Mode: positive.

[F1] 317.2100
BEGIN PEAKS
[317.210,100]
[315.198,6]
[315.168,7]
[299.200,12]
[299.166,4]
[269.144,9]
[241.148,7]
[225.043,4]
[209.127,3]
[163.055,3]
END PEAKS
Ion formula probably C20H29O3+. This scan alone may not settle the call. Retention time: 410 s.

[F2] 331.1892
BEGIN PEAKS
[331.188,100] (precursor)
[314.183,3]
[313.178,17] (C18H26NaO3+ (H2O lost))
[274.102,1]
[265.158,1]
[263.170,1]
[246.123,2]
[223.061,2]
[149.060,2] (C9H9O2+)
[130.042,1]
END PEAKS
Ion formula probably C18H28NaO4+. This ion alone may not settle the call. (p = 0.87). Retention time: 415 s.

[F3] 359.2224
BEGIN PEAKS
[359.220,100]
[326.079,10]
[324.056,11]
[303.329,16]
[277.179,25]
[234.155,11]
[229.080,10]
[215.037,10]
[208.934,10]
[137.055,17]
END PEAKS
The ion is C22H31O4+. Retention time: 419 s.

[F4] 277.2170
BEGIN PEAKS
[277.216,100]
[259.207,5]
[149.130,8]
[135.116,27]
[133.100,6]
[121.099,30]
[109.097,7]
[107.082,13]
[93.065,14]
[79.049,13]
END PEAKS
The ion is C18H29O2+. Retention time: 410 s.

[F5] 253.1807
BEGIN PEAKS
[208.143,17]
[207.138,100] (C13H19O2+ (C2H6O lost))
[189.126,38] (C13H17O+ (C2H8O2 lost))
[171.115,32] (C13H15+ (C2H10O3 lost))
[161.129,25]
[147.115,39] (C11H15+)
[93.066,44]
[91.052,25]
[81.066,20]
[79.049,26]
END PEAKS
C15H25O3+; most likely C15H24O3 as [M+H]+. No structure assigned. This scan alone may not settle the call. (p = 0.74). Retention time: 425 s.

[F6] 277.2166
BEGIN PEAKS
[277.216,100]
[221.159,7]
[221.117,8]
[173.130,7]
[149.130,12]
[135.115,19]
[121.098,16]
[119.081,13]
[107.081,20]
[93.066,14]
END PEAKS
The ion is C18H29O2+. Retention time: 406 s.

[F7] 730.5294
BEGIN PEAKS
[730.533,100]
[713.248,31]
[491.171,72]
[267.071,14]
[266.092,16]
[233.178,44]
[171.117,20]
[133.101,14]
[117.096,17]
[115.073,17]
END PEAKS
Low-mass fragments fit 171.117 C13H15+, 133.101 C10H13+. Retention time: 423 s.

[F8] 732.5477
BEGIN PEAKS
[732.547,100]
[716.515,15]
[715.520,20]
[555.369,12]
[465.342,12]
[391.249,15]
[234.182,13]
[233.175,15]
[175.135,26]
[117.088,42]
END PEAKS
Ion formula probably C36H78NO13+. Retention time: 408 s.

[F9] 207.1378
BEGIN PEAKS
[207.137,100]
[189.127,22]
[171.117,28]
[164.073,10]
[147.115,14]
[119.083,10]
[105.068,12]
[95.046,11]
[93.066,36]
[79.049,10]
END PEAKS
C13H19O2+; most likely C13H18O2 as [M+H]+. No structure assigned. Retention time: 425 s.

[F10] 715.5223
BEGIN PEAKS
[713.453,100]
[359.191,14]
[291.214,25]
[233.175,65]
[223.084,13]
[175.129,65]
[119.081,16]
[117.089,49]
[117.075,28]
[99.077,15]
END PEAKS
The ion is C36H75O13+. Much of the strong signal is not assigned to this ion. Retention time: 408 s.

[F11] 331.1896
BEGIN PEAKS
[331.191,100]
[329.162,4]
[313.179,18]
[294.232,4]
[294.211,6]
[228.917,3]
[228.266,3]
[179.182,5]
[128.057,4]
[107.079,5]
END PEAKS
Ion formula probably C20H27O4+. This scan alone may not settle the call. Retention time: 414 s.

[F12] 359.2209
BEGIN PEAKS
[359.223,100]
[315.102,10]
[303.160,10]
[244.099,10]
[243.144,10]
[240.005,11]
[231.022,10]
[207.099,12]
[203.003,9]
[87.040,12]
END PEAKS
The ion is C22H31O4+. This scan alone may not settle the call. Retention time: 417 s.

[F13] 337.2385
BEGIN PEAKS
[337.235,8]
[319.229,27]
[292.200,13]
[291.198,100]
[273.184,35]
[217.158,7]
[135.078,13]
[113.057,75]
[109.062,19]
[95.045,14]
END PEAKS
The ion is C20H33O4+. This scan alone may not settle the call. Retention time: 431 s.

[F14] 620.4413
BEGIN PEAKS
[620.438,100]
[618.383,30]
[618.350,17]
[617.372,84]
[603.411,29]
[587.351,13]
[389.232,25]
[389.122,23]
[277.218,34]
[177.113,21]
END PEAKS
Ion formula probably C32H62NO10+. This scan alone may not settle the call. Retention time: 422 s.

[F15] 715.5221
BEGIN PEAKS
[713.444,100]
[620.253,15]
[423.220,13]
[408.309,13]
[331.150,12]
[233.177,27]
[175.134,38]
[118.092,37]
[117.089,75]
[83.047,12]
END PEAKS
Ion formula probably C36H75O13+. This scan alone may not settle the call. Much of the strong signal is not assigned to this ion. Retention time: 409 s.

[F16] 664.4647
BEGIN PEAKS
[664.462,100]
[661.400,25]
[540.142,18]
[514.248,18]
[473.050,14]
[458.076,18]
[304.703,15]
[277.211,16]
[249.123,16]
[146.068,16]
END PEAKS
Ion formula probably C34H66NO11+. This scan alone may not settle the call. Retention time: 422 s.

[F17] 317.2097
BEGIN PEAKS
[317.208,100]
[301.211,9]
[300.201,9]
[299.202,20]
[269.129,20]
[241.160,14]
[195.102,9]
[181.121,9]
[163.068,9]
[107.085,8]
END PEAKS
Ion formula probably C20H29O3+. This scan alone may not settle the call. Retention time: 409 s.

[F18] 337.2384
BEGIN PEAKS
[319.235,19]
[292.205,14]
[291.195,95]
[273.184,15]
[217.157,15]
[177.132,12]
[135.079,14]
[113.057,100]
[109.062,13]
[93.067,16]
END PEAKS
The ion is C20H33O4+. Much of the strong signal is not assigned to this ion. Retention time: 430 s.

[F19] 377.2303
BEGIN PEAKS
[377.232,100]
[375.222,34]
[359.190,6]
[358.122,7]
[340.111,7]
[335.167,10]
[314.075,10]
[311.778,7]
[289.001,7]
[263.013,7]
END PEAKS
Ion formula probably C22H33O5+. This ion alone may not settle the call. Retention time: 418 s.

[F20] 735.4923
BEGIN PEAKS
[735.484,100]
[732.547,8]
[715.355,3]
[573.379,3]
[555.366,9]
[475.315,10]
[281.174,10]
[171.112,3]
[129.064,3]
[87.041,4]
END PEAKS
Unassigned. Retention time: 424 s.

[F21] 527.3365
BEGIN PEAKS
[527.338,4] (precursor)
[339.312,6]
[276.166,22]
[275.163,100]
[275.118,4]
[217.176,4]
[175.134,4]
[159.130,6]
[121.060,4]
[117.091,5] (C6H13O2+)
END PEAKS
Ion formula probably C30H48NaO6+. This scan alone may not settle the call. (p = 0.90). Retention time: 428 s.

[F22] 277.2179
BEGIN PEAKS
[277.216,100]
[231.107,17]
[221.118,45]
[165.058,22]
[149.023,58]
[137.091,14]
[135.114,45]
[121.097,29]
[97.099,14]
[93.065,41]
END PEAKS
The ion is C18H29O2+. This scan alone may not settle the call. Much of the strong signal is not assigned to this ion. Retention time: 412 s.

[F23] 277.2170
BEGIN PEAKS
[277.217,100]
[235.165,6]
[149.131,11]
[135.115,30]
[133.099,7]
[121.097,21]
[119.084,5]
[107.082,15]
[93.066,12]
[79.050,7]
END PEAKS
The ion is C18H29O2+. Retention time: 411 s.

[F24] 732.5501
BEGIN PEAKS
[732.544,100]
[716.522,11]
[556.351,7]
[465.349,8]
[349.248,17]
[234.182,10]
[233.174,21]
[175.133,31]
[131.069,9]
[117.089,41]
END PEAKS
Ion formula probably C36H78NO13+. Retention time: 407 s.

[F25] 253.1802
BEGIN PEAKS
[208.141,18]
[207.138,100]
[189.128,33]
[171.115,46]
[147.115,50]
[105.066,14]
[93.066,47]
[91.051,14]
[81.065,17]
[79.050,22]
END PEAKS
The ion is C15H25O3+. This scan alone may not settle the call. Much of the strong signal is not assigned to this ion. Retention time: 426 s.

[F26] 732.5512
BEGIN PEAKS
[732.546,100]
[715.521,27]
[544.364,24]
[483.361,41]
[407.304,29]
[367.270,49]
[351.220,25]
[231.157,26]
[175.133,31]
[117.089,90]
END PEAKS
Losses from the precursor: NH3 to 715.521. Retention time: 405 s.

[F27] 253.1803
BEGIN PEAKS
[207.137,100] (C13H19O2+ (C2H6O lost))
[189.127,18] (C13H17O+ (C2H8O2 lost))
[171.116,32] (C13H15+ (C2H10O3 lost))
[161.132,18] (C12H17+ (C3H8O3 lost))
[147.115,41]
[145.099,12]
[133.098,15]
[93.066,51]
[81.064,21]
[79.048,23]
END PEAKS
C15H25O3+; most likely C15H24O3 as [M+H]+. No structure assigned. This scan alone may not settle the call. (p = 0.74). Retention time: 428 s.

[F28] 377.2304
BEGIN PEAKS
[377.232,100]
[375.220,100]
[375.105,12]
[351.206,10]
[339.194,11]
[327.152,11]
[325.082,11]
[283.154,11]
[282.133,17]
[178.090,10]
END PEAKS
Ion formula probably C22H33O5+. This ion alone may not settle the call. Much of the strong signal is not assigned to this ion. Retention time: 420 s.

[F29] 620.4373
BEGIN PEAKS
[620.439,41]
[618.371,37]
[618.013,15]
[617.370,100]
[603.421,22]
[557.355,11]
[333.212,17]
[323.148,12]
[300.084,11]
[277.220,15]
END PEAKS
Ion formula probably C32H62NO10+. This scan alone may not settle the call. Much of the strong signal is not assigned to this ion. Retention time: 424 s.

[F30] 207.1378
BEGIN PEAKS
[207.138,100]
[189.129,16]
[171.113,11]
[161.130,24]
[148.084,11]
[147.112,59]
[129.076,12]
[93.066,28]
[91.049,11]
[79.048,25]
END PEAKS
The ion is C13H19O2+. Much of the strong signal is not assigned to this ion. Retention time: 427 s.

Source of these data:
Species: Citrus sinensis
MS platform: maXis 4G
Extract: ethanol (100%)
Material: leaf
Dataset: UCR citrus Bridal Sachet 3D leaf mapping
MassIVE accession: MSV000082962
